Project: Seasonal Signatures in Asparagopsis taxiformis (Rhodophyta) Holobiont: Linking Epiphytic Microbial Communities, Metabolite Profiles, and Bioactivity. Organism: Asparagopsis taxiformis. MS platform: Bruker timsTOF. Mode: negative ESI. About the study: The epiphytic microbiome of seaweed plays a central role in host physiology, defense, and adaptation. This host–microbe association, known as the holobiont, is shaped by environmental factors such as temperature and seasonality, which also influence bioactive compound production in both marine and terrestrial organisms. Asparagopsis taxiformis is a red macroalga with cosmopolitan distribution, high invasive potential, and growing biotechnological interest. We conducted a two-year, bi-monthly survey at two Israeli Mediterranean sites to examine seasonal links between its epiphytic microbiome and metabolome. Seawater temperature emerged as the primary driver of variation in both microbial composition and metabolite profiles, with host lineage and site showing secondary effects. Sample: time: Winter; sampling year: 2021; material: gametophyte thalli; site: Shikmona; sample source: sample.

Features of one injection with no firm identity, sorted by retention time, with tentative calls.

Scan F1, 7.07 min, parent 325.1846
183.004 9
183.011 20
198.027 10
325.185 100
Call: Tentative composition C18H29O3S-. A better scan would help confirm this.

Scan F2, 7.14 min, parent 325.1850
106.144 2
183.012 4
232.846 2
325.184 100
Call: Tentative composition C18H29O3S-.

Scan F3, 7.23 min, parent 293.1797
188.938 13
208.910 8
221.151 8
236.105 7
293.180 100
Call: Ion formula C14H29O4S-; adduct and structure open. A better scan would help confirm this.

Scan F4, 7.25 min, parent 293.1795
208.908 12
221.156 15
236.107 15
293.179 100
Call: Ion formula C14H29O4S-; adduct and structure open. A better scan would help confirm this.

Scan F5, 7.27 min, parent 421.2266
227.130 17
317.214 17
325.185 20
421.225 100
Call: Tentative composition C20H37O7S-. A better scan would help confirm this.

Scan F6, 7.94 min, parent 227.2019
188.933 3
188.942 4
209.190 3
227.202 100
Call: Ion formula C14H27O2-; adduct and structure open. A better scan would help confirm this.

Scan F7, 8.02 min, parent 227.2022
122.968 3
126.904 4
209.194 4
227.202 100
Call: Likely formula C14H28O2 ([M-H]-, ion C14H27O2-).

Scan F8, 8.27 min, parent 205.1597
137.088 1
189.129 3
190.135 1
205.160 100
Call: Tentatively 2,4-di-tert-Butylphenol, CC(C)(C)c1ccc(O)c(C(C)(C)C)c1 or a related isomer (C14H22O, [M-H]-). Estimated probability 0.53.
Candidates for C14H22O [M-H]-, with the chance of each: 2,4-di-tert-Butylphenol, CC(C)(C)c1ccc(O)c(C(C)(C)C)c1: 0.48; 2,6-Di-tert-butylphenol, CC(C)(C)c1cccc(C(C)(C)C)c1O: 0.30; 2,5-Di-tert-butylphenol, CC(C)(C)c1ccc(C(C)(C)C)c(O)c1: 0.10; not listed: 0.12
Fragment ions: 189.129 C13H17O- loss of CH4; 205.160 C14H21O- (precursor)

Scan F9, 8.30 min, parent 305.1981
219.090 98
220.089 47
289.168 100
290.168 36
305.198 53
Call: Tentative composition C15H29O6-. A better scan would help confirm this.

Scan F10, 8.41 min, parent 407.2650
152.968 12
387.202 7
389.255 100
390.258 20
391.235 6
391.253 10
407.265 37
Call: Tentative composition C20H39O8-. A better scan would help confirm this. Estimated probability 0.80.
Fragment ions: 152.968 C2HO8-; 389.255 C20H37O7- loss of H2O; 391.235 C19H35O8- loss of CH4; 407.265 C20H39O8- (precursor)

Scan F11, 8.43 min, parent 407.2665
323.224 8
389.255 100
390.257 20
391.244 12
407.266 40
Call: Tentative composition C20H39O8-. A better scan would help confirm this. Estimated probability 0.80.
Fragment ions: 323.224 C19H31O4- loss of CH8O4; 389.255 C20H37O7- loss of H2O; 407.266 C20H39O8- (precursor)

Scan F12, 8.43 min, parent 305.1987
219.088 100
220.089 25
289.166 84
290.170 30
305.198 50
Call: Tentative composition C15H29O6-. A better scan would help confirm this. Estimated probability 0.78.
Fragment ions: 219.088 C9H15O6- loss of C6H14; 289.166 C14H25O6- loss of CH4; 305.198 C15H29O6- (precursor)

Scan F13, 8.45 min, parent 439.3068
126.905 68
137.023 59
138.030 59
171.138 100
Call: Ion formula C25H43O6-; adduct and structure open.

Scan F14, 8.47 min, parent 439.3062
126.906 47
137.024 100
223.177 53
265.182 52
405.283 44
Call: Tentative composition C25H43O6-. Estimated probability 0.51.
Fragment ions: 137.024 C7H5O3-; 265.182 C16H25O3-

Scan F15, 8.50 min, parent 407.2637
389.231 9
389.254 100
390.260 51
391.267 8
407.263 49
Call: Tentative composition C24H39O3S-. A better scan would help confirm this. Estimated probability 0.74.
Fragment ions: 389.254 C24H37O2S- loss of H2O; 390.260 C24H38O2S-•; 407.263 C24H39O3S- (precursor)

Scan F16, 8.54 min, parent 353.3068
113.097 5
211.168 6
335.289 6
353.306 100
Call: Likely formula C22H42O3 ([M-H]-, ion C22H41O3-).
